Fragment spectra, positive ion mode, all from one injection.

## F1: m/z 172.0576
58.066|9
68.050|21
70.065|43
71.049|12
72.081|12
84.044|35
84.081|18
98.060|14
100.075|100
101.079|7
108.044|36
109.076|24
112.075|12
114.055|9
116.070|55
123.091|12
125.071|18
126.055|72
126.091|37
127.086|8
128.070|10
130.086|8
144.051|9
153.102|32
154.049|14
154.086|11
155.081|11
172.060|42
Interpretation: Low-mass fragments fit 116.070 C5H10NO2+, 100.075 C5H10NO+, 72.081 C4H10N+, 71.049 C4H7O+, 70.065 C4H8N+, 58.066 C3H8N+. Commonly read as 70.065 (proline immonium), though other structures fit. tR 16 s.

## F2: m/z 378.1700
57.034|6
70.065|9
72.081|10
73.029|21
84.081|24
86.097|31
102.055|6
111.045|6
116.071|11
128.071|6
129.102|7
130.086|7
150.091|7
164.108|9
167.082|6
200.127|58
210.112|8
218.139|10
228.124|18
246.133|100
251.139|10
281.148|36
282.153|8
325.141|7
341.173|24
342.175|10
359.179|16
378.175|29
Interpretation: Low-mass fragments fit 167.082 C8H11N2O2+, 150.091 C9H12NO+, 130.086 C6H12NO2+, 129.102 C6H13N2O+, 116.071 C5H10NO2+, 102.055 C4H8NO2+, 86.097 C5H12N+, 84.081 C5H10N+, 73.029 C3H5O2+, 72.081 C4H10N+, 70.065 C4H8N+, 57.034 C3H5O+. Commonly read as 86.097 (leucine or isoleucine immonium), 84.081 (lysine or pipecolate immonium), though other structures fit. tR 27 s.

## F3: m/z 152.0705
70.942|11
81.070|8 (C6H9+ loss of C2HNO2)
107.085|9
110.060|100 (C6H8NO+ loss of C2H2O)
111.968|36
134.060|48 (C8H8NO+ loss of H2O)
152.070|81 (C8H10NO2+ (precursor))
Interpretation: Best ion formula, uncertain: C8H10NO2+. The call may need more than this one scan. tR 149 s.
Candidates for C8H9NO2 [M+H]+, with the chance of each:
- Acetaminophen, CC(=O)Nc1ccc(O)cc1, p=47%
- 2-Acetamidophenol, CC(=O)Nc1ccccc1O, p=3%
- something else, p=50%

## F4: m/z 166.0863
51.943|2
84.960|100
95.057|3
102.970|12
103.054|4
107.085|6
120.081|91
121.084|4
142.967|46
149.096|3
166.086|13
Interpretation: Ion formula C9H12NO2+; adduct and structure open. Much of the strong signal is not assigned to this ion. tR 171 s.

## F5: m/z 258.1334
83.049|14 (C5H7O+)
91.915|15
140.068|20
159.892|15
178.122|22 (C11H16NO+ loss of CH4O4)
194.117|100 (C11H16NO2+ loss of CH2O2 + H2O)
196.877|15
212.128|31 (C11H18NO3+ loss of CH2O2)
222.113|15
239.176|17
Interpretation: Best ion formula, uncertain: C12H20NO5+. tR 182 s.

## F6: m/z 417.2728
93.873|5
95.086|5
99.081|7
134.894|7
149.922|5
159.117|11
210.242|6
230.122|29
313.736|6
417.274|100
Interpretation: Ion formula C22H38N2NaO4+; adduct and structure open. This ion alone may not settle the call. tR 270 s.

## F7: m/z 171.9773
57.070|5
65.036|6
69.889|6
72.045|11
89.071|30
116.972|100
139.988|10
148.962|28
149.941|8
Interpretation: Not annotated. tR 586 s.

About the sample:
Source: Mus musculus
Acquired on: Q Exactive
Treatment: BBS (control)
Time: necropsy
Extract: methanol-water (1:1)
Method: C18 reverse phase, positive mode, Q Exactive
Sleep: ad libitum
Material: stool
Strain: C57BL/6N
Latitude and longitude as deposited: 42.06 N, 87.67 W
Data set: ONR Primary - Stool
MassIVE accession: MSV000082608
